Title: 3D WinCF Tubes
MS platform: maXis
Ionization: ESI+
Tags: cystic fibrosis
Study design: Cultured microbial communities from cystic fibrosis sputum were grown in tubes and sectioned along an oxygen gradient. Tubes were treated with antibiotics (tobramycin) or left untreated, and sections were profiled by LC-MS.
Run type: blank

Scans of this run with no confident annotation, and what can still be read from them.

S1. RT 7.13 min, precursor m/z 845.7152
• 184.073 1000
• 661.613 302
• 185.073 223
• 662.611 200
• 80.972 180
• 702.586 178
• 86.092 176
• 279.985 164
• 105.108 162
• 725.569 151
Ion formula probably C48H98N2O7P+. This ion alone may not settle the call. Confidence 0.53.
Annotated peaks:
661.613 C43H81O4+ (loss of C5H17N2O3P)
80.972 H2O3P+

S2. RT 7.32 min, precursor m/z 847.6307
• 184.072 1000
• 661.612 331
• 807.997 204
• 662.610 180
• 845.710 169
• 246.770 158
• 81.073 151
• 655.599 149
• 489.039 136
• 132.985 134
Tentatively the lipid PS 40:1 (C46H88NO10P, [M+H]+). What was isolated is the M+1 isotope of that ion. Confidence 0.58.

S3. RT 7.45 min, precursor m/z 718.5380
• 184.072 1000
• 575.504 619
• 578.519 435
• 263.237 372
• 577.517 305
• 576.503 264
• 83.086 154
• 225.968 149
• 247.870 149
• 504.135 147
Ion formula probably C39H77NO8P+. Class: Glycerophospholipids. Confidence 0.88.
Annotated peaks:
577.517 C37H69O4+ (loss of C2H8NO4P)
575.504 C37H67O4+ (loss of C2H10NO4P)
263.237 C18H31O+
83.086 C6H11+

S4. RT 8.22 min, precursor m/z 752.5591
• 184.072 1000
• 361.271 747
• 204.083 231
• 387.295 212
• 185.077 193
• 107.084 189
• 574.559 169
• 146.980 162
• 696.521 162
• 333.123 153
Ion formula probably C43H79NO7P+.

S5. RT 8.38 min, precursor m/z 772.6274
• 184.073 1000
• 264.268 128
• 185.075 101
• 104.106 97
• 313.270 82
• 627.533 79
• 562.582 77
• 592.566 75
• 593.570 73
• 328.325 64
Ion formula probably C44H87NO7P+. A better scan would help confirm this. Confidence 0.67.
Annotated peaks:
627.533 C41H71O4+ (loss of C3H16NO3P)
592.566 C38H74NO3+ (loss of C6H13O4P)
313.270 C19H37O3+
264.268 C18H34N+
104.106 C5H14NO+

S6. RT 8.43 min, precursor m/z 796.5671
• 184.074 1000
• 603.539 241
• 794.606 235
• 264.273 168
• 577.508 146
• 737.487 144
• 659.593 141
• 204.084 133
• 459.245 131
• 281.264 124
Losses from the precursor: C3H9N to 737.487. Formula: undetermined. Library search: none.

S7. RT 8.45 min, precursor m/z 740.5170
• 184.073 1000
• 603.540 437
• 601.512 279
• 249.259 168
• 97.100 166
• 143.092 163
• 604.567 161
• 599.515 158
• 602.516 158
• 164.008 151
Ion formula probably C41H75NO8P+. A better scan would help confirm this. Confidence 0.79.
Annotated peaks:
604.567 C39H74NO3+ (loss of C2HO5P)
602.516 C38H68NO4+ (loss of C3H7O4P)
599.515 C36H72O4P+ (loss of C5H3NO4)
249.259 C18H33+
97.100 C7H13+

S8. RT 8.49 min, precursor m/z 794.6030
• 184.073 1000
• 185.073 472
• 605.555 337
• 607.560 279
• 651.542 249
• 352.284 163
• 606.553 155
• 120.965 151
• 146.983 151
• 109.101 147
Tentatively the lipid LPC 38:5 (C46H84NO7P, [M+H]+). Confidence 0.57.
Annotated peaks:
651.542 C40H76O4P+ (loss of C6H9NO3)
606.553 C35H77NO4P+ (loss of C11H8O3)
352.284 C21H38NO3+
146.983 C4H4O4P+
109.101 C8H13+

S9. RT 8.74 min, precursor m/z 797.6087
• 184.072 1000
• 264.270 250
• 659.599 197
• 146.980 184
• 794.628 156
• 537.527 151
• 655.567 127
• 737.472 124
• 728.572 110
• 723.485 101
Ion formula probably C45H86N2O7P+. A better scan would help confirm this. Confidence 0.63.
Annotated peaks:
264.270 C18H34N+

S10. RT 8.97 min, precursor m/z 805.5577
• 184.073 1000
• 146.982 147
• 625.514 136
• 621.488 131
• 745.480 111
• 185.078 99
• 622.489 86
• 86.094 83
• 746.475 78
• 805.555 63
Likely the lipid PC 38:7 (C46H78NO8P, [M+H]+). What was isolated is the M+1 isotope of that ion. Confidence 0.87.

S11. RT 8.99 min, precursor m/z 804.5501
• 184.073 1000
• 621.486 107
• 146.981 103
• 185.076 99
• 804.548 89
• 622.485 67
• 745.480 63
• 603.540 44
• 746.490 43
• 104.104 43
Likely the lipid PC 38:7 (C46H78NO8P, [M+H]+). Confidence 0.90.
Annotated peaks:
804.548 C46H79NO8P+ (precursor)
745.480 C43H70O8P+ (loss of C3H9N)

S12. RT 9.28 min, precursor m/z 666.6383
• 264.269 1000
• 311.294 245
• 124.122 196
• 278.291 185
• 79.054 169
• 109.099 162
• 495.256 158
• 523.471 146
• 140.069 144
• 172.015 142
Ion formula probably C42H84NO4+.

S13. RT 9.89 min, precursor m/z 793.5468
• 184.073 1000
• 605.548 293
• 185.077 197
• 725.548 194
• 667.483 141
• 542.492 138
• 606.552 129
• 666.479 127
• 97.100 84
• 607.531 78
Tentatively the lipid PC 36:7 (C44H74NO8P, [M+NH4]+). Confidence 0.57.
Annotated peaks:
542.492 C36H64NO2+
97.100 C7H13+

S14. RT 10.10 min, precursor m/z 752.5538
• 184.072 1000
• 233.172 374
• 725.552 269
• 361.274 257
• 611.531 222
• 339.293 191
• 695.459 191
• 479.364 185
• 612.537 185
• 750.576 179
Ion formula probably C43H79NO7P+. A better scan would help confirm this.

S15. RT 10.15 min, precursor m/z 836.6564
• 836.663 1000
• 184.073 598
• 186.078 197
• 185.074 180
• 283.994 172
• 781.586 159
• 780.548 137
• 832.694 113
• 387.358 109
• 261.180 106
Formula: undetermined. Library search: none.

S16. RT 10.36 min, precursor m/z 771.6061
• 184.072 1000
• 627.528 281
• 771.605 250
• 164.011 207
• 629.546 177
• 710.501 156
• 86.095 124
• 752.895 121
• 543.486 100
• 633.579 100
Fragments with one fitting formula: 86.095 C5H12N+. Formula: undetermined. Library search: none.

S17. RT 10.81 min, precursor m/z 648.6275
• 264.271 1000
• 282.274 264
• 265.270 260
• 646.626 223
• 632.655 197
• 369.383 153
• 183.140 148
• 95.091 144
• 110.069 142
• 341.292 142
Ion formula probably C42H82NO3+. Much of the strong signal is not assigned to this ion.

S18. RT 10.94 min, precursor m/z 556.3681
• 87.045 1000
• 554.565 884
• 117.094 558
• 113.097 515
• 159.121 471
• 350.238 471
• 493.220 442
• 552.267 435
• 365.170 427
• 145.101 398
Fragments with one fitting formula: 145.101 C11H13+, 113.097 C7H13O+, 87.045 C4H7O2+. Formula: undetermined. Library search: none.

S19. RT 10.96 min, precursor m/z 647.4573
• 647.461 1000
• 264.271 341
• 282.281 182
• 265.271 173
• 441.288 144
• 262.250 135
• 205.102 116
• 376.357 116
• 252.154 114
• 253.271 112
Formula: undetermined. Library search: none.

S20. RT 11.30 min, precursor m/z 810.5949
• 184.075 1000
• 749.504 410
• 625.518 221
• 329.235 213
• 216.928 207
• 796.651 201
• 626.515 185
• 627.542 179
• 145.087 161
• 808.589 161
Ion C46H85NO8P+, likely [M+H]+ of C46H84NO8P; structure open. Class: Glycerophospholipids. A better scan would help confirm this. Confidence 0.76.

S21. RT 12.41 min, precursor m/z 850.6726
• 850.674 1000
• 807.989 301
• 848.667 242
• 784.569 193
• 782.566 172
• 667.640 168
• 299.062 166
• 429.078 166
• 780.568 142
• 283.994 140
Ion formula probably C48H93NNaO9+. This ion alone may not settle the call.

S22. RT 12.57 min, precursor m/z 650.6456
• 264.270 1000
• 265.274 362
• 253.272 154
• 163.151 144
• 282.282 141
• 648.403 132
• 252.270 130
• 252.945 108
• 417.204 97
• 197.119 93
Likely the lipid Cer 42:1;O2 (C42H83NO3, [M+H]+). Confidence 0.74.
Annotated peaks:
264.270 C18H34N+
252.270 C17H34N+

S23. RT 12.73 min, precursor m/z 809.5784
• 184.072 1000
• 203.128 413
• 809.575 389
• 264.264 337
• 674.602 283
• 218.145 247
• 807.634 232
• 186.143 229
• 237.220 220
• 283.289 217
Ion formula probably C45H82N2O8P+.
Annotated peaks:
809.575 C45H82N2O8P+ (precursor)
237.220 C16H29O+
203.128 C10H19O4+

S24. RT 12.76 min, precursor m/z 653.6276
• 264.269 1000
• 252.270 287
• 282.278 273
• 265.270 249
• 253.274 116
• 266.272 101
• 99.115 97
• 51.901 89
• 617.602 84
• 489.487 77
Tentatively the lipid Cer 41:1;O3 (C41H81NO4, [M+H]+). What was isolated is the M+1 isotope of that ion. Confidence 0.67.

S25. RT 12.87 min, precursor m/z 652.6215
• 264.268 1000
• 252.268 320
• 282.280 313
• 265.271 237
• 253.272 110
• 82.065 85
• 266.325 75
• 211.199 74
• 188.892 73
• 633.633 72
Likely the lipid Cer 41:1;O3 (C41H81NO4, [M+H]+). Confidence 0.74.
Annotated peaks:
282.280 C18H36NO+
264.268 C18H34N+
252.268 C17H34N+
82.065 C5H8N+

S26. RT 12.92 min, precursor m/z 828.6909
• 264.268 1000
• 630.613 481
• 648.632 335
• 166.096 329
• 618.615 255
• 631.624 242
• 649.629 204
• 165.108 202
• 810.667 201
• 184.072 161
Ion C48H94NO9+, likely [M+H]+ of C48H93NO9; structure open. Confidence 0.97.
Annotated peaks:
649.629 C46H81O+ (loss of C2H13NO8)
648.632 C42H82NO3+ (loss of C6H12O6)
630.613 C42H80NO2+ (loss of C6H14O7)
618.615 C41H80NO2+
264.268 C18H34N+
Ranked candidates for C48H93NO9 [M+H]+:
CCCCCCCCCCCCCC=CC(O)C(COC1OC(CO)C(O)C(O)C1O)NC(=O)OCCCCCCCCCCCCCCCCCCCCCCC: 0.08
none of these: 0.92

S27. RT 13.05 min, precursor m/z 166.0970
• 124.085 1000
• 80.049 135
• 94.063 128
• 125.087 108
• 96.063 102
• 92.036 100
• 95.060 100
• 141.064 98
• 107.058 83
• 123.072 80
Ion formula probably C8H12N3O+. Confidence 0.63.
Annotated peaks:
124.085 C6H10N3+ (loss of C2H2O)
95.060 C5H7N2+ (loss of C3H5NO)
80.049 C5H6N+ (loss of C3H6N2O)
Ranked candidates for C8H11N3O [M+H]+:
CC(=O)Nc1nc(N)ccc1C (in silico): 0.10
CC(=O)Nc1cc(C)cc(N)n1 (in silico): 0.03
none of these: 0.87
